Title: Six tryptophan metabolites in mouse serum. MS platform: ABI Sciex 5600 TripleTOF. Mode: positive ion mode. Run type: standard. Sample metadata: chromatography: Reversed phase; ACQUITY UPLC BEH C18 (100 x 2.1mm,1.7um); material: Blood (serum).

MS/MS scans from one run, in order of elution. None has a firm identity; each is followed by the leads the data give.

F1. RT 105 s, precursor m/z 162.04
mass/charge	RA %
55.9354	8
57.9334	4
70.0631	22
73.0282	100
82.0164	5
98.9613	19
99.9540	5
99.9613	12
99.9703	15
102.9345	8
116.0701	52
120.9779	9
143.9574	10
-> No formula scored well. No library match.

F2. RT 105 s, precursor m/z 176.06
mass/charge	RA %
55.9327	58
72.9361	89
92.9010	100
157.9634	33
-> Likely inorganic or metal-containing ion. A better scan would help confirm this. Confidence 0.78.

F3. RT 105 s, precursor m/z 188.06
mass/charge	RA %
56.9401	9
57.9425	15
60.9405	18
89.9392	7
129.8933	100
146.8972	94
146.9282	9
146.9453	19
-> Likely inorganic or metal-containing ion. A better scan would help confirm this. Confidence 0.78.

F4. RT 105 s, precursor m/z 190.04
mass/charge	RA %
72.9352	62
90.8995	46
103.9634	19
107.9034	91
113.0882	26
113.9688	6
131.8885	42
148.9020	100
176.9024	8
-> Likely inorganic or metal-containing ion. Confidence 0.80.

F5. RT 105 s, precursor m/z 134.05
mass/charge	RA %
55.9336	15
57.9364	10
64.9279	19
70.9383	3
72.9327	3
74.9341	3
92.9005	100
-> Likely inorganic or metal-containing ion. Confidence 0.80.

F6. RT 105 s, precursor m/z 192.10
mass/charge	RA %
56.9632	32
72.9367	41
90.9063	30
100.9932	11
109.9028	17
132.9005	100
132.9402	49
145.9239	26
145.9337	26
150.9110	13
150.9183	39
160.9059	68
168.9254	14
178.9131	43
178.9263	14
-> Likely inorganic or metal-containing ion. A better scan would help confirm this. Confidence 0.78.

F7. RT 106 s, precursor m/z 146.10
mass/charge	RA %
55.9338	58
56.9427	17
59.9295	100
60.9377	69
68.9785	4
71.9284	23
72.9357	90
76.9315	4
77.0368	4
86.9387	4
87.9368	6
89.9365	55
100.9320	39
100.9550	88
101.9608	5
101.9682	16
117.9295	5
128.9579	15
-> Likely inorganic or metal-containing ion. Confidence 0.80.

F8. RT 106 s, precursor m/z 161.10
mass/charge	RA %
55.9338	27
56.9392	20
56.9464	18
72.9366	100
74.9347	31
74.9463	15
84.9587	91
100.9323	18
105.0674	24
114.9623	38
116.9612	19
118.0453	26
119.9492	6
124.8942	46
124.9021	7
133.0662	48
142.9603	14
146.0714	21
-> Likely inorganic or metal-containing ion. Confidence 0.80.

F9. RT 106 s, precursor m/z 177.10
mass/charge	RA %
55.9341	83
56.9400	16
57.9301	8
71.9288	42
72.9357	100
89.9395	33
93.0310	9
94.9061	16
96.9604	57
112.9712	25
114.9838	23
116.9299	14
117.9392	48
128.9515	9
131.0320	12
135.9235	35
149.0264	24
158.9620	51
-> Likely inorganic or metal-containing ion. Confidence 0.80.

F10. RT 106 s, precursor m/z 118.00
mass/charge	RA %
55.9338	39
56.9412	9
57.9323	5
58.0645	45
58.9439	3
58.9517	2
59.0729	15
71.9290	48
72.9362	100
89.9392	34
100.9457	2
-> Likely inorganic or metal-containing ion. Confidence 0.80.

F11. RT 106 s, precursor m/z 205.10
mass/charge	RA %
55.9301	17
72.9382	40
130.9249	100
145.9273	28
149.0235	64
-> Likely inorganic or metal-containing ion. A better scan would help confirm this. Confidence 0.78.

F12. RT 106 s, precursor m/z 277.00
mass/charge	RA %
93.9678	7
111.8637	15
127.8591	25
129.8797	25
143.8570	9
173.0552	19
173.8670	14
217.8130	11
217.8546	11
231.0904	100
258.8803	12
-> Likely inorganic or metal-containing ion. A better scan would help confirm this. Confidence 0.78.

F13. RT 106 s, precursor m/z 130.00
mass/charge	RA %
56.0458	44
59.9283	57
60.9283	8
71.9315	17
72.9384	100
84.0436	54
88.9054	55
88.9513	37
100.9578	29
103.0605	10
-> Likely inorganic or metal-containing ion. Confidence 0.80.

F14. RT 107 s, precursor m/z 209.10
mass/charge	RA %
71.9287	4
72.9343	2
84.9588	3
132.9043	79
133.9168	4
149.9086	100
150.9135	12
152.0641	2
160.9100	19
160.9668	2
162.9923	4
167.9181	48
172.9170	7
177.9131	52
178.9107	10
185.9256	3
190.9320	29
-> Likely inorganic or metal-containing ion. Confidence 0.80.

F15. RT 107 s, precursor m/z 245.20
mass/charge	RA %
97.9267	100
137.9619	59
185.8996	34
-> Likely inorganic or metal-containing ion. A better scan would help confirm this. Confidence 0.78.
